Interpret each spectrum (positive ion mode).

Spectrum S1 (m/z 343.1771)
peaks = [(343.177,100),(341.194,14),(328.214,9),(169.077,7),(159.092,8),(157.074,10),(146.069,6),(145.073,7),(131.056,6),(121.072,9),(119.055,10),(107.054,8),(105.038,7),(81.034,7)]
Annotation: No formula scored well. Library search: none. Observed at 3.5 min.

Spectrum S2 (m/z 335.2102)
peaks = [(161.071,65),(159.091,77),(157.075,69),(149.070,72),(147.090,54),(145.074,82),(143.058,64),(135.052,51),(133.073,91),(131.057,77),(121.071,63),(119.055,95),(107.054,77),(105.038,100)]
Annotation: By mass alone: 157.075 C10H9N2+. No formula scored well. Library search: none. Observed at 3.5 min.

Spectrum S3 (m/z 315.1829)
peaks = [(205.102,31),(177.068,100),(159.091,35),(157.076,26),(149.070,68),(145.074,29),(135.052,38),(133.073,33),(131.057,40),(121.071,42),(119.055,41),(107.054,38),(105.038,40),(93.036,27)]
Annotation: By mass alone: 157.076 C10H9N2+. No formula scored well. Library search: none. Observed at 3.5 min.

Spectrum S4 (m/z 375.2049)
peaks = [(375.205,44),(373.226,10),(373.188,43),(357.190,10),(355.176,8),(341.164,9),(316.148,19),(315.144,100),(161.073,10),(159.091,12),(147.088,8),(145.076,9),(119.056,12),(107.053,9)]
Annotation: No formula scored well. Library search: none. Observed at 3.6 min.

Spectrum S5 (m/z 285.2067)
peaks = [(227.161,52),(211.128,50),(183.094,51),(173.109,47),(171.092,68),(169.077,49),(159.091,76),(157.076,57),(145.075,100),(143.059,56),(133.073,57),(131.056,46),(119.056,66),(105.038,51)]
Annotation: By mass alone: 157.076 C10H9N2+. No formula scored well. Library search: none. Observed at 3.6 min.

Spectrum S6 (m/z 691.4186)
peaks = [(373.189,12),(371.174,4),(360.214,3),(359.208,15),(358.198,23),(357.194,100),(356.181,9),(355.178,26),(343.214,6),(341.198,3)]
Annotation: Candidate ion formulas, none certain: C37H59N2O10+ (94% of fragment height). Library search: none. Observed at 3.6 min.

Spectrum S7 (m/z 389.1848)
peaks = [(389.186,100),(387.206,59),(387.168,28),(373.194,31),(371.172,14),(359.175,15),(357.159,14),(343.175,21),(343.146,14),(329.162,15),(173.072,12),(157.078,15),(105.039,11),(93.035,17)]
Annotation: Neutral losses: CH2O to 359.175, CH4O to 357.159, C2H4O2 to 329.162. No formula scored well. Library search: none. Observed at 3.6 min.

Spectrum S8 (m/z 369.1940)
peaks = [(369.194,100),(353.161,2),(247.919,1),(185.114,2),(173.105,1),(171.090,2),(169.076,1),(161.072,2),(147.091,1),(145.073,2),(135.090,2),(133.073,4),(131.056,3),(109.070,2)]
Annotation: No formula scored well. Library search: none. Observed at 3.7 min.

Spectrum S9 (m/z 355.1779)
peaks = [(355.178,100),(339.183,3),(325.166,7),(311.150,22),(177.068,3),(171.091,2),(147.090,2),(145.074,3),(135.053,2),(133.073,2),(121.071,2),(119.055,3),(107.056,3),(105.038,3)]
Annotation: Neutral losses: CH2O to 325.166. No formula scored well. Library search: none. Observed at 3.7 min.

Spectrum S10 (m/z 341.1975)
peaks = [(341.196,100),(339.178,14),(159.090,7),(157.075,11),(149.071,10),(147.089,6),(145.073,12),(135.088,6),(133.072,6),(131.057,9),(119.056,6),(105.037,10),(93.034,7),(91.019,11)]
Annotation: No formula scored well. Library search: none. Observed at 3.8 min.

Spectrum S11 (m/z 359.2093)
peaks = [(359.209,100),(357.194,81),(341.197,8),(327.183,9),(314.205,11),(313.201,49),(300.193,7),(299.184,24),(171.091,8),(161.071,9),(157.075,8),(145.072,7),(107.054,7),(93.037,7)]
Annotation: Neutral losses: CH4O to 327.183. No formula scored well. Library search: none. Observed at 3.8 min.

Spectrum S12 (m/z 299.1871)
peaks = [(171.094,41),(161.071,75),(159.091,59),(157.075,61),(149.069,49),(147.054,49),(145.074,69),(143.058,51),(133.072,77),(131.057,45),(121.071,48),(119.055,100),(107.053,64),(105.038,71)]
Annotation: By mass alone: 157.075 C10H9N2+. No formula scored well. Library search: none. Observed at 3.8 min.

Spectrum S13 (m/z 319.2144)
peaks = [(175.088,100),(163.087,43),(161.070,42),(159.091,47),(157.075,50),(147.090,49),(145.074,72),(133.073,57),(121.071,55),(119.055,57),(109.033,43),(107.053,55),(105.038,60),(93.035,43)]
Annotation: By mass alone: 157.075 C10H9N2+. No formula scored well. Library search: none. Observed at 3.8 min.

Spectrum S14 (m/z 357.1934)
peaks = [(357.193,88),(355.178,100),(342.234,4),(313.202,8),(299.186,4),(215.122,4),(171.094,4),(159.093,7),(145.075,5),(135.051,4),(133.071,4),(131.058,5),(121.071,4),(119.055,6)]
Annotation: Candidate ion formulas, none certain: C17H30N2O4P+ (29% of fragment height). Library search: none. Observed at 3.8 min.

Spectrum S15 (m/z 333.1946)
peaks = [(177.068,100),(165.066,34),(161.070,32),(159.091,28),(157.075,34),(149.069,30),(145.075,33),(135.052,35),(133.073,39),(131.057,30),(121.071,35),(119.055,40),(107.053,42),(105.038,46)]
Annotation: No formula scored well. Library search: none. Observed at 3.9 min.

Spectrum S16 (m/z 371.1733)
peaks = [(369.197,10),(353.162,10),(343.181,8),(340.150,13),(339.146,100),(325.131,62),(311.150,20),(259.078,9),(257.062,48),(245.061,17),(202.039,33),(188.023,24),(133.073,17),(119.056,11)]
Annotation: Neutral losses: H2O to 353.162, CH4O to 339.146, C2H6O to 325.131, C2H4O2 to 311.150. No formula scored well. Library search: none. Observed at 3.9 min.

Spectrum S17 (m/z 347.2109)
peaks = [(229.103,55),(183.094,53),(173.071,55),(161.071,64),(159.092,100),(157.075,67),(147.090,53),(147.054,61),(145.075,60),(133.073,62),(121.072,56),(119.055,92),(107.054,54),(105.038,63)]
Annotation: By mass alone: 157.075 C10H9N2+. No formula scored well. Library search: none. Observed at 3.9 min.

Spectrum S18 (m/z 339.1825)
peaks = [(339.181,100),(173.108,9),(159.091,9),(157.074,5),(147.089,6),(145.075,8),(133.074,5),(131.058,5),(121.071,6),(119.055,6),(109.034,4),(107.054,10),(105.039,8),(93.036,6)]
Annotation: No formula scored well. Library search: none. Observed at 4.0 min.

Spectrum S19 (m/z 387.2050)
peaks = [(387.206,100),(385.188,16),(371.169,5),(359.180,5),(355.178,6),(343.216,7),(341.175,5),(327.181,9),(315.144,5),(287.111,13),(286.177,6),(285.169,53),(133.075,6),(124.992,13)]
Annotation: Neutral losses: CH4O to 355.178. No formula scored well. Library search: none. Observed at 4.0 min.

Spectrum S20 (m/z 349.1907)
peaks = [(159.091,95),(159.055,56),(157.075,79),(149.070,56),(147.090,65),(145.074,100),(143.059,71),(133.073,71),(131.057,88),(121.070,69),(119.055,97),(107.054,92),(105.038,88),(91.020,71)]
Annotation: No formula scored well. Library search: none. Observed at 4.0 min.

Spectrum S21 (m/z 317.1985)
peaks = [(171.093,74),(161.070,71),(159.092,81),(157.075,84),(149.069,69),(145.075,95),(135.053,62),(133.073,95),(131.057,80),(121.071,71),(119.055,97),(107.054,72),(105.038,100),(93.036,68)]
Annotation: No formula scored well. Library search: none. Observed at 4.1 min.

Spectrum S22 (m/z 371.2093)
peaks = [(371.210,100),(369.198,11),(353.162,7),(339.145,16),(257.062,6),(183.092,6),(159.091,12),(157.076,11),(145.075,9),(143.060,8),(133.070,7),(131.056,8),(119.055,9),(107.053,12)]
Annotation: By mass alone: 157.076 C10H9N2+, 143.060 C9H7N2+. No formula scored well. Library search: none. Observed at 4.1 min.

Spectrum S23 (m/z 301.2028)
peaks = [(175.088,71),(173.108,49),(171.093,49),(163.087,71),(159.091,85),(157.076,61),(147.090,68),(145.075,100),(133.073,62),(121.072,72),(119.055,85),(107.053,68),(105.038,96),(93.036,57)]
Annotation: By mass alone: 157.076 C10H9N2+. No formula scored well. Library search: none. Observed at 4.1 min.

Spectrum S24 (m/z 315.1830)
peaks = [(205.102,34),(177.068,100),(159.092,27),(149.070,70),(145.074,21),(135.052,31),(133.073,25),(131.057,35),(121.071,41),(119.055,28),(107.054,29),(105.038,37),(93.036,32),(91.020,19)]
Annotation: No formula scored well. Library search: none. Observed at 4.1 min.

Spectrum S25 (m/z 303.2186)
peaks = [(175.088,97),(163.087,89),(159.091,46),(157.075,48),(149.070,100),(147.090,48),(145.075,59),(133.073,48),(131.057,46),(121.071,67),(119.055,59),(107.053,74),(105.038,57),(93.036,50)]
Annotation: No formula scored well. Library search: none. Observed at 4.1 min.

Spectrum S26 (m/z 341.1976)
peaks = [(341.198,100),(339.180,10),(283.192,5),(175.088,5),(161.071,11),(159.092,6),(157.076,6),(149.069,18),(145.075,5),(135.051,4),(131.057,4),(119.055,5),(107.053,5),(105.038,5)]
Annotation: By mass alone: 157.076 C10H9N2+. No formula scored well. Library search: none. Observed at 4.3 min.

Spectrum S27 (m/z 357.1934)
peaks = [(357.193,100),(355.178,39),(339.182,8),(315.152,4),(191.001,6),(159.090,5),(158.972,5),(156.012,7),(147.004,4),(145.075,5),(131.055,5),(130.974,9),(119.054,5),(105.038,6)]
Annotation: Ion formula probably C19H25N4O3+. Another ion of the same compound would help confirm this. Observed at 4.3 min.

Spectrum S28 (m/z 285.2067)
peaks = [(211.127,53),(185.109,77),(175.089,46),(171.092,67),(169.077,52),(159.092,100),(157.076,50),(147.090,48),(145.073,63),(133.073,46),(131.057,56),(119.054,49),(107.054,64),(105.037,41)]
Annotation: By mass alone: 157.076 C10H9N2+. No formula scored well. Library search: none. Observed at 4.3 min.

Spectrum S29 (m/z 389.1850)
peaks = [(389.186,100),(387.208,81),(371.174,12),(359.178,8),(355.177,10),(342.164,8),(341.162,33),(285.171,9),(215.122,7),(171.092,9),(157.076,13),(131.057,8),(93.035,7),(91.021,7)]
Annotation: Neutral losses: H2O to 371.174. By mass alone: 157.076 C10H9N2+. No formula scored well. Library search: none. Observed at 4.3 min.

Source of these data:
Organism or sample type: Sarcophyton trocheliophorum
Acquired on: maXis
Preparation in this study: Dried coral extracted with dichloromethane-methanol (1:1); internal standard added; reverse-phase C18 LC, ESI positive, maXis QTOF.
Study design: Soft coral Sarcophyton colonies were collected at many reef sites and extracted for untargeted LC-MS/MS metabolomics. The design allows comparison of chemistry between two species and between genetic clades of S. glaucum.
Run details: method: C18 reverse phase, ESI positive, maXis; extract: dichloromethane-methanol (1:1); latitude and longitude as deposited: 7.08 N, 134.26 E; material: soft coral tissue, dried
Data set: Sarcophyton coral samples from Palau
